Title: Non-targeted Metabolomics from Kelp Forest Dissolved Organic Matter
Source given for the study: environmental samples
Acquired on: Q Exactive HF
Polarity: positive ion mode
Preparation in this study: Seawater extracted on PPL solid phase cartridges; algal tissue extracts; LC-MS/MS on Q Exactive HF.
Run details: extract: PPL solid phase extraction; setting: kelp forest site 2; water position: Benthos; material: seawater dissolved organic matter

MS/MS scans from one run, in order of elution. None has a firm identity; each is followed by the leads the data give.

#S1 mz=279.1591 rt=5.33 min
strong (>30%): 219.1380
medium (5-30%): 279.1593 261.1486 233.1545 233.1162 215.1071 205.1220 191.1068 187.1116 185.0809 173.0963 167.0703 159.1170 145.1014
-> C16H23O4+; most likely C16H22O4 as [M+H]+. No structure assigned. Estimated probability 0.89.
Peak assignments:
145.1014: C11H13+
159.1170: C12H15+
167.0703: C9H11O3+
173.0963: C12H13O+
185.0809: C9H13O4+ (C7H10 lost)
187.1116: C13H15O+ (C3H8O3 lost)
191.1068: C12H15O2+ (C4H8O2 lost)
205.1220: C13H17O2+ (C3H6O2 lost)
215.1071: C14H15O2+ (C2H8O2 lost)
219.1380: C14H19O2+ (C2H4O2 lost)
233.1545: C15H21O2+ (CH2O2 lost)
261.1486: C16H21O3+ (H2O lost)
279.1593: precursor

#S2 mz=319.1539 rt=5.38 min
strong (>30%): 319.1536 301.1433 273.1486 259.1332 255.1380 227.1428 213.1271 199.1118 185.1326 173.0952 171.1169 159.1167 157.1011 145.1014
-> C18H23O5+; most likely C18H22O5 as [M+H]+. No structure assigned. Estimated probability 0.79.
Peak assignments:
145.1014: C11H13+
157.1011: C12H13+
159.1167: C12H15+
171.1169: C13H15+
185.1326: C14H17+
199.1118: C14H15O+
255.1380: C17H19O2+ (CH2O2 + H2O lost)
259.1332: C16H19O3+ (C2H4O2 lost)
273.1486: C17H21O3+ (CH2O2 lost)
319.1536: precursor

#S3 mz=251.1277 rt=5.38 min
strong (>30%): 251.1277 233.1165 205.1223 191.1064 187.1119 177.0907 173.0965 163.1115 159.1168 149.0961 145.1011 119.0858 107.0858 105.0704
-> C14H19O4+; most likely C14H18O4 as [M+H]+. No structure assigned. Estimated probability 0.87.
Peak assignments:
105.0704: C8H9+
107.0858: C8H11+
119.0858: C9H11+
145.1011: C11H13+
149.0961: C10H13O+
159.1168: C12H15+ (C2H4O4 lost)
163.1115: C11H15O+ (C3H4O3 lost)
173.0965: C12H13O+ (C2H6O3 lost)
177.0907: C11H13O2+ (C3H6O2 lost)
187.1119: C13H15O+ (CH2O2 + H2O lost)
191.1064: C12H15O2+ (C2H4O2 lost)
205.1223: C13H17O2+ (CH2O2 lost)
251.1277: precursor
